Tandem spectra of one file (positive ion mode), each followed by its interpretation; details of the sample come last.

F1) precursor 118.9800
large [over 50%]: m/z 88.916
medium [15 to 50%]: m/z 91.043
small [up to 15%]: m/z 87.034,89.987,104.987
Likely inorganic or metal-containing ion. This scan alone may not settle the call. Confidence 0.78. RT = 596 s

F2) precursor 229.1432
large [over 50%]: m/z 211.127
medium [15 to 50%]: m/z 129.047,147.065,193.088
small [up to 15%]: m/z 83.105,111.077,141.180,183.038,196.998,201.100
Best ion formula, uncertain: C12H21O4+. This scan alone may not settle the call. Much of the strong signal is not assigned to this ion. RT = 596 s

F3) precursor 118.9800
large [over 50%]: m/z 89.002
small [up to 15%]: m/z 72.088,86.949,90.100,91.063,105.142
Likely inorganic or metal-containing ion. This scan alone may not settle the call. Confidence 0.78. RT = 597 s

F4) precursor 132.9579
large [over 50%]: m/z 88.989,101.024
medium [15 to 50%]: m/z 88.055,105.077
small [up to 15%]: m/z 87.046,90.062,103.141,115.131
Likely inorganic or metal-containing ion. This scan alone may not settle the call. Confidence 0.74. RT = 597 s

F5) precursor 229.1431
large [over 50%]: m/z 211.132 [C12H19O3+ (loss of H2O)]
medium [15 to 50%]: m/z 129.088,147.071
small [up to 15%]: m/z 111.100,183.088,185.078,193.051,197.068,201.057,211.784
Best ion formula, uncertain: C12H21O4+. This scan alone may not settle the call. Confidence 0.74. RT = 597 s

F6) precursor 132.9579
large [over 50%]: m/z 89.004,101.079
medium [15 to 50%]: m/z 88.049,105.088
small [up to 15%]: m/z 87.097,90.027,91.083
Likely inorganic or metal-containing ion. This scan alone may not settle the call. Confidence 0.60. RT = 598 s

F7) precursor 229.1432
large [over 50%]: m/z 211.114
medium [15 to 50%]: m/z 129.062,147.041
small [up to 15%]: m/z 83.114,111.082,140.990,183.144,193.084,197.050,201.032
Best ion formula, uncertain: C12H21O4+. This scan alone may not settle the call. Much of the strong signal is not assigned to this ion. RT = 598 s

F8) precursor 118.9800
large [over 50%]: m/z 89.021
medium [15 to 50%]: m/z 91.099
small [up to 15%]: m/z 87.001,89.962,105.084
Likely inorganic or metal-containing ion. This scan alone may not settle the call. Confidence 0.78. RT = 599 s

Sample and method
Acquired on: LTQ Orbitrap Velos (Thermo Scientific)
Run details: run type: pooled QC
Data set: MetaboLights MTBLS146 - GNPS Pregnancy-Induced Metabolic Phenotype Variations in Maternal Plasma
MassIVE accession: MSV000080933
